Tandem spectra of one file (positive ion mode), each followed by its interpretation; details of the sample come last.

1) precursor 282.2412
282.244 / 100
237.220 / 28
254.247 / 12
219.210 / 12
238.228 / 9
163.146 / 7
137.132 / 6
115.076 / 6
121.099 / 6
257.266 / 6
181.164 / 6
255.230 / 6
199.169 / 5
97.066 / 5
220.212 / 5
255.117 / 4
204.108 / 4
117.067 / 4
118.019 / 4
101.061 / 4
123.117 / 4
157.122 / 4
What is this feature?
Best ion formula, uncertain: C17H32NO2+. Confidence 0.66. Retention time: 5.3 min.
Peak formulas, by exact mass: m/z 282.244 precursor | m/z 255.230 C16H31O2+ | m/z 254.247 C16H32NO+ | m/z 237.220 C16H29O+ | m/z 219.210 C16H27+ | m/z 199.169 C12H23O2+ | m/z 163.146 C12H19+ | m/z 157.122 C9H17O2+ | m/z 137.132 C10H17+ | m/z 123.117 C9H15+ | m/z 115.076 C6H11O2+ | m/z 101.061 C5H9O2+ | m/z 97.066 C6H9O+
Structure candidates for C17H28O2 [M+NH4]+, most likely first: 0.10 3,7,11-Trimethyl-2,6,10-dodecatrienyl acetate, CC(=O)OCC=C(C)CCC=C(C)CCC=C(C)C | 0.90 not listed

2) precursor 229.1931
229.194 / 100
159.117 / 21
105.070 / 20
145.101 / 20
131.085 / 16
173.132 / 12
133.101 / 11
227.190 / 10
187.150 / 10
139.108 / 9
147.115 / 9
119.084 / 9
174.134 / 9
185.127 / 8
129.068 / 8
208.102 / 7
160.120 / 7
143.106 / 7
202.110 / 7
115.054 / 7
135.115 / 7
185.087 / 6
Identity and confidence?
Best ion formula, uncertain: C17H25+. Confidence 0.56. Retention time: 4.6 min.
Peak formulas, by exact mass: m/z 187.150 C14H19+ | m/z 173.132 C13H17+ | m/z 159.117 C12H15+ | m/z 147.115 C11H15+ | m/z 145.101 C11H13+ | m/z 135.115 C10H15+ | m/z 133.101 C10H13+ | m/z 131.085 C10H11+ | m/z 129.068 C10H9+ | m/z 119.084 C9H11+ | m/z 115.054 C9H7+ | m/z 105.070 C8H9+

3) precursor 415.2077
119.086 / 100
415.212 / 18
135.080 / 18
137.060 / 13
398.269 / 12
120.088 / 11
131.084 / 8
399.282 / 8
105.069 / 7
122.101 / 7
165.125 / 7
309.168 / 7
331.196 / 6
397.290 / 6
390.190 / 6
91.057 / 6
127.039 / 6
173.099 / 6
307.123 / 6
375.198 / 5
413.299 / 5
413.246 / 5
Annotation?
Best ion formula, uncertain: C24H31O6+. Confidence 0.53. Retention time: 5.1 min.
Peak formulas, by exact mass: m/z 415.212 precursor | m/z 309.168 C17H25O5+ | m/z 165.125 C11H17O+ | m/z 137.060 C8H9O2+ | m/z 135.080 C9H11O+ | m/z 131.084 C10H11+ | m/z 127.039 C6H7O3+ | m/z 119.086 C9H11+ | m/z 105.069 C8H9+
Structure candidates for C24H30O6 [M+H]+, most likely first: 0.07 Dimethyldibenzylidene sorbitol, Cc1ccc(C2OC3COC(c4ccc(C)c(C)c4)OC3C(C(O)CO)O2)cc1C | 0.05 CCc1ccc(C2OC3COC(c4ccc(CC)cc4)OC3C(C(O)CO)O2)cc1 | 0.88 not listed

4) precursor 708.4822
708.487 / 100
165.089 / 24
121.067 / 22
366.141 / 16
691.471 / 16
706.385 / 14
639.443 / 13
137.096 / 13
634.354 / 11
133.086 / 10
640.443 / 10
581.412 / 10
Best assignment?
Best ion formula, uncertain: C36H70NO12+. This scan alone may not settle the call. Confidence 0.72. Retention time: 6.8 min.
Peak formulas, by exact mass: m/z 708.487 precursor | m/z 691.471 C36H67O12+ | m/z 640.443 C35H62NO9+ | m/z 366.141 C14H24NO10+ | m/z 165.089 C10H13O2+ | m/z 137.096 C9H13O+ | m/z 133.086 C6H13O3+

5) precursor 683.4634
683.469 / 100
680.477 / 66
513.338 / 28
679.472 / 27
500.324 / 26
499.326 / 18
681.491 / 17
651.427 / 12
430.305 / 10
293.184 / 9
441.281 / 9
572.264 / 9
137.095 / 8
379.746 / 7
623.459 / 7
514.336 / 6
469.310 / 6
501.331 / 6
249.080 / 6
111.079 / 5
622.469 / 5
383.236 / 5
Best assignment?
Best ion formula, uncertain: C33H68N2O10P+. Another ion of the same compound would help confirm this. Retention time: 8.3 min.

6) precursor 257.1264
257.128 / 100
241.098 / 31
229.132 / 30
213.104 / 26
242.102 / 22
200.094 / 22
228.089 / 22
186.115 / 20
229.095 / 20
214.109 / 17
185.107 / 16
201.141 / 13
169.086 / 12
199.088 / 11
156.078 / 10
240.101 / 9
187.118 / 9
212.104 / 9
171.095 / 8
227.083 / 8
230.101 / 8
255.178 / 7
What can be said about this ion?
Best ion formula, uncertain: C15H17N2O2+. Confidence 0.82. Retention time: 4.1 min.
Peak formulas, by exact mass: m/z 257.128 precursor | m/z 241.098 C14H13N2O2+ | m/z 240.101 C15H14NO2+ | m/z 229.132 C14H17N2O+ | m/z 229.095 C13H13N2O2+ | m/z 227.083 C13H11N2O2+ | m/z 213.104 C13H13N2O+ | m/z 201.141 C13H17N2+ | m/z 199.088 C12H11N2O+ | m/z 185.107 C12H13N2+

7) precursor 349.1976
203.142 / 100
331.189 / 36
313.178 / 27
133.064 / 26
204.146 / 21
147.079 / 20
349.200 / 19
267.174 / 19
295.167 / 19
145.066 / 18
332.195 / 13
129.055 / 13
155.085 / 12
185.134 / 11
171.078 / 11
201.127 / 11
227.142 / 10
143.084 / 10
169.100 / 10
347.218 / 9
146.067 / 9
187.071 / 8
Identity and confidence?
Best ion formula, uncertain: C20H29O5+. Confidence 0.57. Retention time: 5.0 min.
Peak formulas, by exact mass: m/z 349.200 precursor | m/z 331.189 C20H27O4+ | m/z 313.178 C20H25O3+ | m/z 295.167 C20H23O2+ | m/z 267.174 C19H23O+ | m/z 227.142 C16H19O+ | m/z 203.142 C14H19O+ | m/z 201.127 C14H17O+ | m/z 185.134 C14H17+ | m/z 169.100 C13H13+ | m/z 155.085 C12H11+ | m/z 147.079 C10H11O+ | m/z 145.066 C10H9O+ | m/z 143.084 C11H11+ | m/z 133.064 C9H9O+ | m/z 129.055 C6H9O3+

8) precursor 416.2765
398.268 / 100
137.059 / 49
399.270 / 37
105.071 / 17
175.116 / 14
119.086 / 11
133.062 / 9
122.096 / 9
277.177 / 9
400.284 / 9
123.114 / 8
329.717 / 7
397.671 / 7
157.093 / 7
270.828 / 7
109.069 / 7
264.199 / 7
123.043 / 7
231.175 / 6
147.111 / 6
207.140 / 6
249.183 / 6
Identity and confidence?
Best ion formula, uncertain: C25H38NO4+. Confidence 0.66. Retention time: 5.4 min.
Peak formulas, by exact mass: m/z 398.268 C25H36NO3+ | m/z 277.177 C17H25O3+ | m/z 264.199 C16H26NO2+ | m/z 249.183 C16H25O2+ | m/z 231.175 C16H23O+ | m/z 207.140 C13H19O2+ | m/z 137.059 C8H9O2+ | m/z 123.043 C7H7O2+ | m/z 122.096 C8H12N+ | m/z 119.086 C9H11+ | m/z 105.071 C8H9+
Structure candidates for C25H37NO4 [M+H]+, most likely first: 0.16 Salmeterol, OCc1cc(C(O)CNCCCCCCOCCCCc2ccccc2)ccc1O | 0.03 Phomacin C, CC1=CC2C=C(C)C(C)C3C(CC(C)C)NC(=O)C23C(=O)C=CC(O)CC(CO)C1 | 0.81 not listed

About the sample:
Species: Cyanobacteria
Acquired on: maXis
Preparation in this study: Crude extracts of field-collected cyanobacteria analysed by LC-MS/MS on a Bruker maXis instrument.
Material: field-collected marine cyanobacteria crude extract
Method: maXis LC-MS/MS
Project: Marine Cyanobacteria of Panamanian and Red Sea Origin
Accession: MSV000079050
